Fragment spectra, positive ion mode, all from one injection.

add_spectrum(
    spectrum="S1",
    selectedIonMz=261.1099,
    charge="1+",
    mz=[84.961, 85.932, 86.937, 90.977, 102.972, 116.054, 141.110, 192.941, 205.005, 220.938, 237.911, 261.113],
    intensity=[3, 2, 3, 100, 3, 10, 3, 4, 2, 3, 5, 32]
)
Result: Reads as inorganic or metal-containing ion. Confidence 0.80. Eluted at 3.9 min.

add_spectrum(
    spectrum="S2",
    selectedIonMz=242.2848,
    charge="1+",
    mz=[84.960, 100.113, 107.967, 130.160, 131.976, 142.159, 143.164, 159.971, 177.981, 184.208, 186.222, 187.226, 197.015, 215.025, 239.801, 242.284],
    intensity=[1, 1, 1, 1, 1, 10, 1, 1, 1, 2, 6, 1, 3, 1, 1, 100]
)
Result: [M]+ of C16H36N; best candidate, uncertain: Tetrabutylammonium, CCCC[N+](CCCC)(CCCC)CCCC. Class: Organonitrogen compounds. This scan alone may not settle the call. Confidence 0.61. Eluted at 3.9 min.
Possible structures for C16H36N [M]+ (probability): Tetrabutylammonium, CCCC[N+](CCCC)(CCCC)CCCC (0.61) | dibutyl-heptyl-methylazanium, CCCCCCC[N+](C)(CCCC)CCCC (0.03) | none of these (0.36)
Fragment ions: 242.284 = C16H36N+ (precursor) | 186.222 = C12H28N+ loss of C4H8 | 142.159 = C9H20N+ | 130.160 = C8H20N+

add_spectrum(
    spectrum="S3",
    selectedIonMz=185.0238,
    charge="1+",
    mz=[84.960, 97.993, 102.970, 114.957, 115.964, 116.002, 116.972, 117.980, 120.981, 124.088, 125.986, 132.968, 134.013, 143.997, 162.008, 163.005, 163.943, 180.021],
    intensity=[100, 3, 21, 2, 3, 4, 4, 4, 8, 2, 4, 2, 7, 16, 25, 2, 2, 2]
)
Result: Probably not a sample metabolite as such: calcium adduct ion, CaC5H9N2O3+. Confidence 0.93. Eluted at 3.9 min.

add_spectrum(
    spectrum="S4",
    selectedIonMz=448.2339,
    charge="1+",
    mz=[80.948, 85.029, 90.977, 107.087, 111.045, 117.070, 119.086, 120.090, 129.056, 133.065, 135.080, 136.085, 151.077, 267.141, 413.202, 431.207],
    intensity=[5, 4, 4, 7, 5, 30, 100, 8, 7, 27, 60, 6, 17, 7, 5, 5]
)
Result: Ion formula probably C24H34NO7+. Confidence 0.68. Eluted at 4.0 min.
Fragment ions: 431.207 = C24H31O7+ loss of NH3 | 135.080 = C9H11O+ | 133.065 = C9H9O+ | 119.086 = C9H11+ | 117.070 = C9H9+ | 107.087 = C8H11+ | 85.029 = C4H5O2+

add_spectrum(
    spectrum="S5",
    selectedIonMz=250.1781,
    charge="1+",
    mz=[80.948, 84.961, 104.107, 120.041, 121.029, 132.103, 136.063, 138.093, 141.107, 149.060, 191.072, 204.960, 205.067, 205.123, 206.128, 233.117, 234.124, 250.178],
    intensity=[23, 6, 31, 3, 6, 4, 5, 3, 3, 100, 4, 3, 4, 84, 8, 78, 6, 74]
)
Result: Ion formula C13H25NNaO2+; adduct and structure open. Another ion of the same compound would help confirm this. Much of the strong signal is not assigned to this ion. Eluted at 4.0 min.

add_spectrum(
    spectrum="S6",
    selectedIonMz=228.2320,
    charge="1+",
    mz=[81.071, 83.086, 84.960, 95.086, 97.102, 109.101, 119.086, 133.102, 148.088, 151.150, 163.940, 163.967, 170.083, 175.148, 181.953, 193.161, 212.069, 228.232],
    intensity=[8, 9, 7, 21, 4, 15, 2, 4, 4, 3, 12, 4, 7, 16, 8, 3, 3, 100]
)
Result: Ion formula probably C14H30NO+. Eluted at 4.0 min.

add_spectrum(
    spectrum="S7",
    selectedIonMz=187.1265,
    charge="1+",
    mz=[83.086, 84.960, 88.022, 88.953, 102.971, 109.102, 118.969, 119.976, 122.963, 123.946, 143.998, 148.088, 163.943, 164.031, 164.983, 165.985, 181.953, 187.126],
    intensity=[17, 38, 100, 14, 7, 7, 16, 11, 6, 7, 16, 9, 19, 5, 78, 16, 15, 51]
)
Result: Ion formula probably C9H19N2S+. Much of the strong signal is not assigned to this ion. Eluted at 4.0 min.

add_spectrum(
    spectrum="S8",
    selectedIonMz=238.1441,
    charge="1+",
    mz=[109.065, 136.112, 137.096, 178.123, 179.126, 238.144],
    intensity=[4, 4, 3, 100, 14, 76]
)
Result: C13H20NO3+; most likely C13H19NO3 as [M+H]+. No structure assigned. Confidence 0.77. Eluted at 4.0 min.
Fragment ions: 238.144 = C13H20NO3+ (precursor) | 178.123 = C11H16NO+ loss of C2H4O2 | 136.112 = C9H14N+ | 109.065 = C7H9O+

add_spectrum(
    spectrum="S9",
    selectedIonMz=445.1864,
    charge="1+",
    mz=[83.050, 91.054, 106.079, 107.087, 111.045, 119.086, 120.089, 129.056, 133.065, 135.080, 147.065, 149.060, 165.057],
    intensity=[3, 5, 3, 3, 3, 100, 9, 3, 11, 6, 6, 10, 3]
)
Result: C24H29O8+; most likely C24H28O8 as [M+H]+. No structure assigned. Confidence 0.76. Eluted at 4.0 min.
Fragment ions: 149.060 = C9H9O2+ | 147.065 = C6H11O4+ | 135.080 = C9H11O+ | 133.065 = C9H9O+ | 119.086 = C9H11+ | 91.054 = C7H7+

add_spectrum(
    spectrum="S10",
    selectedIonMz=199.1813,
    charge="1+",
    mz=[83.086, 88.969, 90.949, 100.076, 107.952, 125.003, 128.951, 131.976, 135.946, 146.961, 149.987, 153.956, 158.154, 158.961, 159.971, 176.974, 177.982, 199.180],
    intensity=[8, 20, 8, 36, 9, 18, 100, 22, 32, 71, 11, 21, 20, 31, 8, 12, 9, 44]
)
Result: Ion formula probably C11H23N2O+. Another ion of the same compound would help confirm this. Much of the strong signal is not assigned to this ion. Eluted at 4.0 min.

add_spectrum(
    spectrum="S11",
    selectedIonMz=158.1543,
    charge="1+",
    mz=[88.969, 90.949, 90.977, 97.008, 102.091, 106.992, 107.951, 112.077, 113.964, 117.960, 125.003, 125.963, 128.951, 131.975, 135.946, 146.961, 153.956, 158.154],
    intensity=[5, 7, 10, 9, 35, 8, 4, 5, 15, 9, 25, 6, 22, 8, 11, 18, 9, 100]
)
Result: Ion formula probably C9H20NO+. Eluted at 4.0 min.

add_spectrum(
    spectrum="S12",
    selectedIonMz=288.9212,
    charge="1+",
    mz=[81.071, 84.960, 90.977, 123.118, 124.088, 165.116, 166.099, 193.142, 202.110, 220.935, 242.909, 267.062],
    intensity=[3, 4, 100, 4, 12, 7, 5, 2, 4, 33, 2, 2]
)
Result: Reads as inorganic or metal-containing ion. Confidence 0.80. Eluted at 4.1 min.

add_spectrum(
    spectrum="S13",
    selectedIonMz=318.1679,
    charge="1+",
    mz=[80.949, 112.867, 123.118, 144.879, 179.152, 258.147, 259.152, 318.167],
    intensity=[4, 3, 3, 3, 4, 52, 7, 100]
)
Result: C16H25NNaO4+; most likely C16H25NO4 as [M+Na]+. No structure assigned. Confidence 0.72. Eluted at 4.1 min.
Fragment ions: 318.167 = C16H25NNaO4+ (precursor) | 258.147 = C14H21NNaO2+ loss of C2H4O2 | 123.118 = C9H15+

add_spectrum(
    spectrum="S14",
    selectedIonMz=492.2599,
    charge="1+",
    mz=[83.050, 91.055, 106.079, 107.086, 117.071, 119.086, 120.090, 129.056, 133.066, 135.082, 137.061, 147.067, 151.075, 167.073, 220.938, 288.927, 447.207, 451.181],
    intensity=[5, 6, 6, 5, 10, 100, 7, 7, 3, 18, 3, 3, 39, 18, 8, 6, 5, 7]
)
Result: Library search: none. Formula: undetermined. Eluted at 4.1 min.

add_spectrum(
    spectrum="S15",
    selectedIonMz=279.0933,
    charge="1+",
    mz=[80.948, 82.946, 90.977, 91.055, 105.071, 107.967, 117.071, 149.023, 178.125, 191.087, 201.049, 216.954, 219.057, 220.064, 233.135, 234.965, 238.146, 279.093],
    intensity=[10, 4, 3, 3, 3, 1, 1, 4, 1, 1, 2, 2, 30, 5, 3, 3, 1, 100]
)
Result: Ion formula probably C18H16OP+. Eluted at 4.1 min.

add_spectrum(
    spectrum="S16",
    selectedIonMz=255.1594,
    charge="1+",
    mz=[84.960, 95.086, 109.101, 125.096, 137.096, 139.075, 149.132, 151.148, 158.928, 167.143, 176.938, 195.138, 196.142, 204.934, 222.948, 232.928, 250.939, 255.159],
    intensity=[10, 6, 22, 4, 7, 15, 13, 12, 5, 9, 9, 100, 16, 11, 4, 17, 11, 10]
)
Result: C14H23O4+; most likely C14H22O4 as [M+H]+. No structure assigned. Confidence 0.88. Eluted at 4.2 min.
Fragment ions: 255.159 = C14H23O4+ (precursor) | 195.138 = C12H19O2+ loss of C2H4O2 | 167.143 = C11H19O+ loss of C3H4O3 | 151.148 = C11H19+ | 149.132 = C11H17+ | 139.075 = C8H11O2+ | 137.096 = C9H13O+ | 125.096 = C8H13O+ | 109.101 = C8H13+ | 95.086 = C7H11+

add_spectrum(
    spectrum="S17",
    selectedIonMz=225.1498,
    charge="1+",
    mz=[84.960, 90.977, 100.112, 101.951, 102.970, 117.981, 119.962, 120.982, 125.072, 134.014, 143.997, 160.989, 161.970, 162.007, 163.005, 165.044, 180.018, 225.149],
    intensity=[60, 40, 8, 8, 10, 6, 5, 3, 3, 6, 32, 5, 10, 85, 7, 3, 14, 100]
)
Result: Ion formula probably C13H21O3+. This scan alone may not settle the call. Much of the strong signal is not assigned to this ion. Eluted at 4.2 min.

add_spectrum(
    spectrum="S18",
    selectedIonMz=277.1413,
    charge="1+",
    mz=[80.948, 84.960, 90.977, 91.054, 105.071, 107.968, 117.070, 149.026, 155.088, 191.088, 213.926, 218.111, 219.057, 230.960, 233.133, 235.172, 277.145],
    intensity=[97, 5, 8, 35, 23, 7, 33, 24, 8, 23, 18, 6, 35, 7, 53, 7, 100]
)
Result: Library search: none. Formula: undetermined. Eluted at 4.2 min.

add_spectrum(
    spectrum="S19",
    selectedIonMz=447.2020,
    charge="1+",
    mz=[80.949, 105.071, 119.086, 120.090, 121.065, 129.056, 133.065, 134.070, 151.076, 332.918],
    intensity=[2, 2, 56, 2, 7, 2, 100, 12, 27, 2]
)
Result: C24H31O8+; most likely C24H30O8 as [M+H]+. No structure assigned. Confidence 0.72. Eluted at 4.2 min.
Possible structures for C24H30O8 [M+H]+ (probability): COc1ccc(C2OC3COC(c4ccc(C)c(C)c4)OC3C(C(O)CO)O2)cc1OC (0.13) | COc1ccc(C2OCC3OC(c4ccc(C)c(C)c4)OC(C(O)CO)C3O2)cc1OC (0.09) | none of these (0.78)
Fragment ions: 151.076 = C9H11O2+ | 133.065 = C9H9O+ | 121.065 = C8H9O+ | 119.086 = C9H11+

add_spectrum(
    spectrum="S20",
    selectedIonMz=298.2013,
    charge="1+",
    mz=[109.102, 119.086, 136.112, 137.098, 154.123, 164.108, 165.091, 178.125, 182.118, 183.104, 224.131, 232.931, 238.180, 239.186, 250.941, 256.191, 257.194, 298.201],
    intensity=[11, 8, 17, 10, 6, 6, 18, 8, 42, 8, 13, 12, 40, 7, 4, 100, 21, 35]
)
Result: Ion formula probably C16H28NO4+. Confidence 0.81. Eluted at 4.2 min.
Fragment ions: 298.201 = C16H28NO4+ (precursor) | 256.191 = C14H26NO3+ loss of C2H2O | 238.180 = C14H24NO2+ loss of C2H4O2 | 182.118 = C10H16NO2+ | 165.091 = C10H13O2+ | 164.108 = C10H14NO+ | 154.123 = C9H16NO+ | 136.112 = C9H14N+ | 119.086 = C9H11+

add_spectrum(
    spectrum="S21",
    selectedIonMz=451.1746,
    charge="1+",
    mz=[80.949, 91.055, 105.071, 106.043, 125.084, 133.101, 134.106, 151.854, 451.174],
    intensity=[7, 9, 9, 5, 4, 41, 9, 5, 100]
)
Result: Ion formula probably C24H28NaO7+. This scan alone may not settle the call. Confidence 0.67. Eluted at 4.2 min.
Fragment ions: 451.174 = C24H28NaO7+ (precursor) | 133.101 = C10H13+ | 91.055 = C7H7+

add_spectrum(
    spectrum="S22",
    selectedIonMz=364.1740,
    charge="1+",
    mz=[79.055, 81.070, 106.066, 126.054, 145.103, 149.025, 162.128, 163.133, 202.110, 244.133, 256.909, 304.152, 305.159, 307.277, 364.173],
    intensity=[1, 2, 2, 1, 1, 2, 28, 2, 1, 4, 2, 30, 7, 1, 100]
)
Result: C17H27NNaO6+; most likely C17H27NO6 as [M+Na]+. No structure assigned. Confidence 0.71. Eluted at 4.2 min.
Fragment ions: 364.173 = C17H27NNaO6+ (precursor) | 304.152 = C15H23NNaO4+ loss of C2H4O2 | 244.133 = C15H18NO2+ | 162.128 = C11H16N+ | 81.070 = C6H9+ | 79.055 = C6H7+

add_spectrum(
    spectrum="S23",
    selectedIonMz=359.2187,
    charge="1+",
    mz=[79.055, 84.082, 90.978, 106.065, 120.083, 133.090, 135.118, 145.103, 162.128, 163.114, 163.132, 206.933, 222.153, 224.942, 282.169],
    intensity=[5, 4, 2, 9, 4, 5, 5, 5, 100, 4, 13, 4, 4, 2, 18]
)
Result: Ion formula probably C17H31N2O6+. Another ion of the same compound would help confirm this. Confidence 0.70. Eluted at 4.2 min.
Fragment ions: 282.169 = C15H24NO4+ loss of C2H7NO2 | 162.128 = C11H16N+ | 106.065 = C7H8N+ | 84.082 = C5H10N+ | 79.055 = C6H7+

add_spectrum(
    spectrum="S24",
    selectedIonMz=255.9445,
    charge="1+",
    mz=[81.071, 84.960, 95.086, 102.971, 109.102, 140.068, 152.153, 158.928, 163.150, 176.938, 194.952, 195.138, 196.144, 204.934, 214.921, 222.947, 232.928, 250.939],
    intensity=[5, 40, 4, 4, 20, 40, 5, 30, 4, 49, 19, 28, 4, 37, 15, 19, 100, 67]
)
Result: Reads as inorganic or metal-containing ion. Confidence 0.80. Eluted at 4.3 min.

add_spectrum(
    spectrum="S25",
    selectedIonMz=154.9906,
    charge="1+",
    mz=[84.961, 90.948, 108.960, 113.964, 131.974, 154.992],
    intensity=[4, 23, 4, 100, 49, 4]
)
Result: Reads as inorganic or metal-containing ion. Confidence 0.80. Eluted at 4.3 min.

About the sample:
Species: Zea mays
Instrument: Q-Exactive
Preparation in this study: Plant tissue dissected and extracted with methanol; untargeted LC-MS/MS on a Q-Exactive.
Extract: methanol
Material: corn plant tissue
Treatment: untreated control
Data set: Corn-Bacillus Interaction V
